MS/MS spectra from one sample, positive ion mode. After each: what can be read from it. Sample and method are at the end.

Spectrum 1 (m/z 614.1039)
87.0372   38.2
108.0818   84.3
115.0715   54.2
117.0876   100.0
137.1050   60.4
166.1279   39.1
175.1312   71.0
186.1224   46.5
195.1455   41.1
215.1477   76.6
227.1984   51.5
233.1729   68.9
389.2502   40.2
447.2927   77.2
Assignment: Low-mass fragments fit 108.0818 C7H10N+. Elutes at 426 s.

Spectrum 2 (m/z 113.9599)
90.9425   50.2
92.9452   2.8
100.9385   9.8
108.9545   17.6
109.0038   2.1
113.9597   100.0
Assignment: Likely inorganic or metal-containing ion. This scan alone may not settle the call. Estimated probability 0.78. Elutes at 452 s.

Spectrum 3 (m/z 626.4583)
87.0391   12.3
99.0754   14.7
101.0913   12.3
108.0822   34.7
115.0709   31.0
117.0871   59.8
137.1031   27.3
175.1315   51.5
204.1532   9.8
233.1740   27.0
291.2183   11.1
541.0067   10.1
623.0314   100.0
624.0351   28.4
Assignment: Not annotated. Elutes at 439 s.

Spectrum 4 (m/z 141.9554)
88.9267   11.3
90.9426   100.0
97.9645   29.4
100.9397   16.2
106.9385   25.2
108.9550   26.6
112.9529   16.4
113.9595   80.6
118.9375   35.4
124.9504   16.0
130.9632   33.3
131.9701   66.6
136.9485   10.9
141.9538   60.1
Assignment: Likely inorganic or metal-containing ion. Estimated probability 0.80. Elutes at 457 s.

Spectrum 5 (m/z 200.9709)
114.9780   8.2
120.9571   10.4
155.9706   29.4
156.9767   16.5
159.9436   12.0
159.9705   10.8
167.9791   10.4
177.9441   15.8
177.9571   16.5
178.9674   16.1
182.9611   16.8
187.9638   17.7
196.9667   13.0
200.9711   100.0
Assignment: Likely inorganic or metal-containing ion. This scan alone may not settle the call. Estimated probability 0.77. Elutes at 449 s.

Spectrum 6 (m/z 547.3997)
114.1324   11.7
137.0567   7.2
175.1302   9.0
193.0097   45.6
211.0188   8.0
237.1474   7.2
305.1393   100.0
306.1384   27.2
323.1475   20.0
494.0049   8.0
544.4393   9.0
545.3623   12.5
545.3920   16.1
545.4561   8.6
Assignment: [M+H]+ of C33H54O6; a weak lead is Tris(2-ethylhexyl)trimellitate, CCCCC(CC)COC(=O)c1ccc(C(=O)OCC(CC)CCCC)c(C(=O)OCC(CC)CCCC)c1 or something close to it. Likely class: Benzene and substituted derivatives. Estimated probability 0.58. Elutes at 431 s.
Candidates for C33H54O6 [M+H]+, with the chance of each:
- Tris(2-ethylhexyl)trimellitate, CCCCC(CC)COC(=O)c1ccc(C(=O)OCC(CC)CCCC)c(C(=O)OCC(CC)CCCC)c1 (0.22)
- trioctyl benzene-1,2,4-tricarboxylate, CCCCCCCCOC(=O)c1ccc(C(=O)OCCCCCCCC)c(C(=O)OCCCCCCCC)c1 (0.16)
- not listed (0.62)
Peak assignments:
- m/z 323.1475 C17H23O6+
- m/z 305.1393 C17H21O5+
- m/z 237.1474 C14H21O3+
- m/z 175.1302 C9H19O3+

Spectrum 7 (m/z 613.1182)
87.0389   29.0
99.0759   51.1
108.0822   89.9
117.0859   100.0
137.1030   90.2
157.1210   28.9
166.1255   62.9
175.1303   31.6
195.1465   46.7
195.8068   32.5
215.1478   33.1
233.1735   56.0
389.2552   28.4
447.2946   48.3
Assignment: Likely siloxane background ion. This scan alone may not settle the call. Estimated probability 0.93. Elutes at 431 s.

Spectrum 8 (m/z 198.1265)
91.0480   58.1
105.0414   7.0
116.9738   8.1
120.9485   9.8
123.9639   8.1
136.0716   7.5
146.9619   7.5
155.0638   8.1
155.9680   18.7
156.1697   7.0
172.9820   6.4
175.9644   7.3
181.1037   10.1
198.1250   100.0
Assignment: The ion is C14H16N+. This scan alone may not settle the call. Elutes at 451 s.

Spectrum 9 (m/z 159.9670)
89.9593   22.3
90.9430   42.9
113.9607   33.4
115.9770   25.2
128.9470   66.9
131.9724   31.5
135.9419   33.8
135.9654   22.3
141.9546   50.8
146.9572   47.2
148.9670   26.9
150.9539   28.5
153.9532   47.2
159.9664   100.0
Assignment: Likely inorganic or metal-containing ion. This scan alone may not settle the call. Estimated probability 0.77. Elutes at 455 s.

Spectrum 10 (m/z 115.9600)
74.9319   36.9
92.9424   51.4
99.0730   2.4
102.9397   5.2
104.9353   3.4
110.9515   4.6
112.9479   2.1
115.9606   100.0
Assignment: Likely inorganic or metal-containing ion. Estimated probability 0.80. Elutes at 449 s.

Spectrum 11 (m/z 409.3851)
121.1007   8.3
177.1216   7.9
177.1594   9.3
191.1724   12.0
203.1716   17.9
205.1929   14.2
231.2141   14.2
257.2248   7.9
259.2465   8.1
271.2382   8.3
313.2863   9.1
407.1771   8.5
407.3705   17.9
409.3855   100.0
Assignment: Ion formula probably C30H49+. This scan alone may not settle the call. Elutes at 437 s.

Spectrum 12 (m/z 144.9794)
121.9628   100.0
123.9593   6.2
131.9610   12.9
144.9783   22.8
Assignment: Likely inorganic or metal-containing ion. This scan alone may not settle the call. Estimated probability 0.78. Elutes at 451 s.

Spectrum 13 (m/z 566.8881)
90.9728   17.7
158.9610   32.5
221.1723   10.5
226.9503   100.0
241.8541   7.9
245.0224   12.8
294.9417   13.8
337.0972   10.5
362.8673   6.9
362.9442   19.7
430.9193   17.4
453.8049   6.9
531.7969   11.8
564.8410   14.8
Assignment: Likely inorganic or metal-containing ion. This scan alone may not settle the call. Estimated probability 0.78. Elutes at 451 s.

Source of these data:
Organism: Homo sapiens
MS platform: maXis
Material: skin
Clinical group: healthy
Study: DrugMetabolism
Keywords: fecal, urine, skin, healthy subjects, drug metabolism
